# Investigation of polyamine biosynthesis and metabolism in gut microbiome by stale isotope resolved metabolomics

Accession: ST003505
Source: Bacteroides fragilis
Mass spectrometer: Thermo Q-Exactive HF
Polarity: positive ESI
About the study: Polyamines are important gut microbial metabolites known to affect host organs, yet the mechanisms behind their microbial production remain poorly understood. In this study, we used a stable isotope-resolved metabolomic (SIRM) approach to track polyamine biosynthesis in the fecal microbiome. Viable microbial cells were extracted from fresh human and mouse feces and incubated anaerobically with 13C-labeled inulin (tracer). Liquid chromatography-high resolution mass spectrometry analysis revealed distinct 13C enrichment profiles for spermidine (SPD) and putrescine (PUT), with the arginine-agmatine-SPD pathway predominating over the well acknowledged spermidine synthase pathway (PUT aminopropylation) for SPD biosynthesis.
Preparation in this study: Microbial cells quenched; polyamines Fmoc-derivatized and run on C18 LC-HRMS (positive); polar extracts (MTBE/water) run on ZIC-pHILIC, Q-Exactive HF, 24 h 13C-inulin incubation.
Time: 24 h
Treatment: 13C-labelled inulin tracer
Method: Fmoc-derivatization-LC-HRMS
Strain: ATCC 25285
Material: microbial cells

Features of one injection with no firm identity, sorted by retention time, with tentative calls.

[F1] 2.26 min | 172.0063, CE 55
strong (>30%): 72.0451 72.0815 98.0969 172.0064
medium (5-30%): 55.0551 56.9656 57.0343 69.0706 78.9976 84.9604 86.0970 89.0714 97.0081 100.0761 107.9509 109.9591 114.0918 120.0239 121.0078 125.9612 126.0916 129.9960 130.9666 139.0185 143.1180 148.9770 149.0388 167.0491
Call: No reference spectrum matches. Formula: undetermined. The spectrum may be mixed.

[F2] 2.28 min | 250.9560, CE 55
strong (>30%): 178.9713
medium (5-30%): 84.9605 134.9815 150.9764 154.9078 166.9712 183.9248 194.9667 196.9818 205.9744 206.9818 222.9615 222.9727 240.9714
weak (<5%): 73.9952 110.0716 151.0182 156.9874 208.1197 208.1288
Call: Reads as inorganic or metal-containing ion. (p = 0.80)

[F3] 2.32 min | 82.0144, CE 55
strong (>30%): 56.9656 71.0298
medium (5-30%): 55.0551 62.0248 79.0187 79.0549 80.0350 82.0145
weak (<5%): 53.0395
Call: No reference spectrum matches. Formula: undetermined. The spectrum may be mixed.

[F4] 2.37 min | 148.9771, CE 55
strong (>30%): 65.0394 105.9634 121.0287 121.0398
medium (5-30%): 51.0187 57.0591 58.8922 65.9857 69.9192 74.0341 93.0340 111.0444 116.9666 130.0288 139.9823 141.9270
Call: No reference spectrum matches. Formula: undetermined. The spectrum may be mixed.

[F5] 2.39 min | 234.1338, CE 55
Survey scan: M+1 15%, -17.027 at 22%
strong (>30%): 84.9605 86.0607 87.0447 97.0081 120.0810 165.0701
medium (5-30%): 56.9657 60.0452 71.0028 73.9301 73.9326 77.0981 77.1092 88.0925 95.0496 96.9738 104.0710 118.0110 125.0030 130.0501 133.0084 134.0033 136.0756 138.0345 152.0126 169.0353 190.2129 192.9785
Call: C10H20NO5+; most likely C10H19NO5 as [M+H]+. No structure assigned. Some main peaks are unassigned, so the spectrum may be mixed.

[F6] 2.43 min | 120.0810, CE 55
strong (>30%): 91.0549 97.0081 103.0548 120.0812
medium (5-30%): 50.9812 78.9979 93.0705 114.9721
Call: Ion formula C8H10N+; adduct and structure open. The spectrum may be mixed.

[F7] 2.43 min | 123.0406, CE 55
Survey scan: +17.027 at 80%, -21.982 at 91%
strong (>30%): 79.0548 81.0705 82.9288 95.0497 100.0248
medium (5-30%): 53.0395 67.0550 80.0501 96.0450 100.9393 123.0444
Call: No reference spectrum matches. Formula: undetermined.

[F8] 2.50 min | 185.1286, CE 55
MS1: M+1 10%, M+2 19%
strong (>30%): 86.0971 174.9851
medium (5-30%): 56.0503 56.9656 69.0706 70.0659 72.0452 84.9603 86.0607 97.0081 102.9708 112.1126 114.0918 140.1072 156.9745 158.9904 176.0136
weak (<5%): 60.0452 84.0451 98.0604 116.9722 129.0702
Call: Ion formula C9H17N2O2+; adduct and structure open. (p = 0.98).
Peaks: 140.1072 C8H14NO+ loss of CH3NO; 114.0918 C6H12NO+ loss of C3H5NO; 112.1126 C7H14N+ loss of C2H3NO2; 98.0604 C5H8NO+ loss of C4H9NO; 86.0971 C5H12N+ loss of C4H5NO2; 86.0607 C4H8NO+ loss of C5H9NO; 84.0451 C4H6NO+; 72.0452 C3H6NO+; 70.0659 C4H8N+; 69.0706 C5H9+; 60.0452 C2H6NO+; 56.0503 C3H6N+
Chance of each structure for C9H16N2O2 [M+H]+: 3-methyl-6-(2-methylpropyl)piperazine-2,5-dione, CC(C)CC1NC(=O)C(C)NC1=O: 0.18; something else: 0.82

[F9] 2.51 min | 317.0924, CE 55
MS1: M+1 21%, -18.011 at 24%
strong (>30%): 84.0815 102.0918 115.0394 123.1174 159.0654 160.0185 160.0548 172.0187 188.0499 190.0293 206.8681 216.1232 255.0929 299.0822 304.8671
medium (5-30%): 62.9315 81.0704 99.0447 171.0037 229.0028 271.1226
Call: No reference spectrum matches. Candidate ion formulas, none certain: C19H13N2O3+ (58% of fragment height). Top candidate: [M+H]+ of C19H12N2O3. Under C19H13N2O3+: assigned ions: 299.0822 C19H11N2O2+, 255.0929 C18H11N2+. Losses from the precursor: H2O to 299.0822, C5H7NO3 to 188.0499.

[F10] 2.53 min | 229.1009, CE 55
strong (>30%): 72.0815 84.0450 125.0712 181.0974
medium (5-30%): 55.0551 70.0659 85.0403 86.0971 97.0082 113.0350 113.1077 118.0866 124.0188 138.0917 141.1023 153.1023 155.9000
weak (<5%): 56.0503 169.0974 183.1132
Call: Best ion formula, uncertain: C10H17N2O2S+. This spectrum alone may not be enough to confirm it. (p = 0.69) The spectrum may be mixed.
Peaks: 183.1132 C9H15N2O2+ loss of CH2S; 181.0974 C9H13N2O2+ loss of CH4S; 169.0974 C8H13N2O2+ loss of C2H4S; 153.1023 C8H13N2O+ loss of C2H4OS; 141.1023 C7H13N2O+ loss of C3H4OS; 138.0917 C8H12NO+ loss of C2H5NOS; 125.0712 C6H9N2O+; 118.0866 C5H12NO2+; 113.1077 C6H13N2+; 113.0350 C4H5N2O2+; 86.0971 C5H12N+; 85.0403 C3H5N2O+; 84.0450 C4H6NO+; 72.0815 C4H10N+; 70.0659 C4H8N+; 56.0503 C3H6N+; 55.0551 C4H7+
Chance of each structure for C10H16N2O2S [M+H]+: cyclo(methionylpropyl), CSCCC1NC(=O)C2CCCN2C1=O: 0.21; something else: 0.79

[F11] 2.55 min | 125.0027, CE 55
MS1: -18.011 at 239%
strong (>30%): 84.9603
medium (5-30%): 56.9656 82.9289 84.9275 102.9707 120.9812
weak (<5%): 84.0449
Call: Reads as inorganic or metal-containing ion. (p = 0.80)

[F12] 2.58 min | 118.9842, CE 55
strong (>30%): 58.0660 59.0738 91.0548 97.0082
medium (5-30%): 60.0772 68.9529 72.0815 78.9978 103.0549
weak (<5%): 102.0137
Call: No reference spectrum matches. Formula: undetermined.

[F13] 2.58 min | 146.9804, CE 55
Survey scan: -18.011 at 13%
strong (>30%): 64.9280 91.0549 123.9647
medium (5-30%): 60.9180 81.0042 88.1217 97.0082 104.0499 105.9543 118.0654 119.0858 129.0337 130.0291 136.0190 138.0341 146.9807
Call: Reads as inorganic or metal-containing ion. (p = 0.80)

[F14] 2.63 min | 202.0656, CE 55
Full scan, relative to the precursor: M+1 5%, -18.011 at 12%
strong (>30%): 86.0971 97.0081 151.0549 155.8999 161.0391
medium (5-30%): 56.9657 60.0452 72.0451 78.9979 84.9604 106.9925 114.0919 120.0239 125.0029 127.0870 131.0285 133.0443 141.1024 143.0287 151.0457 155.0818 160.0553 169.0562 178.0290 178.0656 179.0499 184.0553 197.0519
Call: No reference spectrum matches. Formula: undetermined. Losses from the precursor: H2O to 184.0553. Fragments with one fitting formula: 155.0818 C7H11N2O2+, 127.0870 C6H11N2O+, 114.0919 C6H12NO+, 86.0971 C5H12N+, 72.0451 C3H6NO+. Often a marker: 86.0971 (leucine or isoleucine immonium); isomers are possible.

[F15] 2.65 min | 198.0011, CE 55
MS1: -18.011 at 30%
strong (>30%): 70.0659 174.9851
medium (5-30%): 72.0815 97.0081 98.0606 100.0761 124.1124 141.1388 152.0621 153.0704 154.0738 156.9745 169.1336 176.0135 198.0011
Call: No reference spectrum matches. Formula: undetermined.
